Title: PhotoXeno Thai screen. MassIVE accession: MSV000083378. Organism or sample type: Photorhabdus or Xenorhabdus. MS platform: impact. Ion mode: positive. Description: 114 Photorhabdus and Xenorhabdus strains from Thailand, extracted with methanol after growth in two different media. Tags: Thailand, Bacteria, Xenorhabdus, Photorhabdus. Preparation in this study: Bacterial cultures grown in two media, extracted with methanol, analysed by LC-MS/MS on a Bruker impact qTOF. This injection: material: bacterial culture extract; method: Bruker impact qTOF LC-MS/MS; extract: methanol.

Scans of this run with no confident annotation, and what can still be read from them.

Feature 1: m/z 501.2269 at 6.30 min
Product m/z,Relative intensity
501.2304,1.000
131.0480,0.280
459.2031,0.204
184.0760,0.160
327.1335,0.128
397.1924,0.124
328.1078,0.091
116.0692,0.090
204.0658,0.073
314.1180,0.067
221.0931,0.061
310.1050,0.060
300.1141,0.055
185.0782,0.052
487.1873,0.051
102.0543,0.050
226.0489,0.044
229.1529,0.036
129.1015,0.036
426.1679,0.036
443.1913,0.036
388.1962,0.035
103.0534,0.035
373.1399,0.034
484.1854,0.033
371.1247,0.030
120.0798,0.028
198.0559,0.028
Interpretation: Low-mass fragments fit 116.0692 C5H10NO2+, 102.0543 C4H8NO2+.

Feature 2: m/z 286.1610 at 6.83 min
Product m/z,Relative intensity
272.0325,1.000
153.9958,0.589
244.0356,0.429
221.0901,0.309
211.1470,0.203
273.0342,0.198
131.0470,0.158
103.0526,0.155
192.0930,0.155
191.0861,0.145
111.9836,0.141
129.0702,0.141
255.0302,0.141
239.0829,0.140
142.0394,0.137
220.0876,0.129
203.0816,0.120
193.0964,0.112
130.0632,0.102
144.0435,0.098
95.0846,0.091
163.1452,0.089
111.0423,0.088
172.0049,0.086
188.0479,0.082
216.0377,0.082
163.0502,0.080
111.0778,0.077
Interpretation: Tentative composition C14H24NO5+. A better scan would help confirm this. Some main peaks are unassigned, so the spectrum may be mixed.

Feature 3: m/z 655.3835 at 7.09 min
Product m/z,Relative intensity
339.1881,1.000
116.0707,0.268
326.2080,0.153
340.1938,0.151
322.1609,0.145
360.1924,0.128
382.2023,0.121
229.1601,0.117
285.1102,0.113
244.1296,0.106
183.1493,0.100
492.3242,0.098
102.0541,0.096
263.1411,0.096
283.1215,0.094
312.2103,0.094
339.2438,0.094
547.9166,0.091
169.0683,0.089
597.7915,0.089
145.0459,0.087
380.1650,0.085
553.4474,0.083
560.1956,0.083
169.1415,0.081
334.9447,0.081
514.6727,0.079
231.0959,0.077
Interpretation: Low-mass fragments fit 116.0707 C5H10NO2+, 102.0541 C4H8NO2+.

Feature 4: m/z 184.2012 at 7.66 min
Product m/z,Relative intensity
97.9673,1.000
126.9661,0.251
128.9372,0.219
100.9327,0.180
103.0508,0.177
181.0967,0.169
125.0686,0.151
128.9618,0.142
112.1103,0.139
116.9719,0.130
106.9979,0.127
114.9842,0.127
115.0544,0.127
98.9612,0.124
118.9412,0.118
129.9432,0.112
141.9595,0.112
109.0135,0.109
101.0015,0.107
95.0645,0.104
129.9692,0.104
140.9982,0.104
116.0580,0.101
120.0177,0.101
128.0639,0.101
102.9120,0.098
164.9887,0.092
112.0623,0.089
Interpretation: Unknown.

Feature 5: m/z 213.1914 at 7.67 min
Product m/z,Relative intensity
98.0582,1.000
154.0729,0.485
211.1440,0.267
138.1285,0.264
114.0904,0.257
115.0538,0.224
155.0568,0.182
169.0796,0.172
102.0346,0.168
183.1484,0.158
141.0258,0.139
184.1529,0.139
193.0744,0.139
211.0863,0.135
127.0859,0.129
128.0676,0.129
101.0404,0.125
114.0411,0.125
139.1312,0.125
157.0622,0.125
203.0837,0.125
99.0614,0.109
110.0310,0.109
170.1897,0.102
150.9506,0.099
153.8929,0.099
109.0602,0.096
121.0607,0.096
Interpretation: Unassigned.

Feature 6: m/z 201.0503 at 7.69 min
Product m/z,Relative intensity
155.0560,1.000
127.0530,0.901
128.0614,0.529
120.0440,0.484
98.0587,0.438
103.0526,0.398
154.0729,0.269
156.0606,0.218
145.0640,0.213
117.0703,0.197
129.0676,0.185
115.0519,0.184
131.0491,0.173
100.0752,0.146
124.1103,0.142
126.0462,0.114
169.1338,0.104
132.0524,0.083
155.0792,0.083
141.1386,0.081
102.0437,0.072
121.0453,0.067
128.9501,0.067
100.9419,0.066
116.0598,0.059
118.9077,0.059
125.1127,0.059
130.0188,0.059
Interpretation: Precursor loses C3H2O3 to 115.0519.

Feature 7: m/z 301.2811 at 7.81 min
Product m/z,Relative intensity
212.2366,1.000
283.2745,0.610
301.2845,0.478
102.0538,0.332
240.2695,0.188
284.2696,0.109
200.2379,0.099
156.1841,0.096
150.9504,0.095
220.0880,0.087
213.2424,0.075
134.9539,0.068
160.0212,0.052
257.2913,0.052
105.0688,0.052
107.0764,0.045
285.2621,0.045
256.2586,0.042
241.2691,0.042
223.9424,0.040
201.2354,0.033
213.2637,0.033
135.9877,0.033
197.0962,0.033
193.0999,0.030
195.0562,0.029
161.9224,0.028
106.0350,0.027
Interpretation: Low-mass fragments fit 102.0538 C4H8NO2+. Formula candidates: C17H37N2O2+ (score 0.16, explains 60%).

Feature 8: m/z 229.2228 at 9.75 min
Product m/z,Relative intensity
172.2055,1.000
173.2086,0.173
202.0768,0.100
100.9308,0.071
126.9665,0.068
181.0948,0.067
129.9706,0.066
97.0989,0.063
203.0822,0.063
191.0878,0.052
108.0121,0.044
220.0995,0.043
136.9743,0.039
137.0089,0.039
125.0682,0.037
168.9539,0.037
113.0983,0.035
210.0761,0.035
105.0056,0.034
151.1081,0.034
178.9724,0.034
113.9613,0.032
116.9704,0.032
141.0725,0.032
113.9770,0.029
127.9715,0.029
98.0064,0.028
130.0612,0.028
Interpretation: Low-mass fragments fit 97.0989 C7H13+.
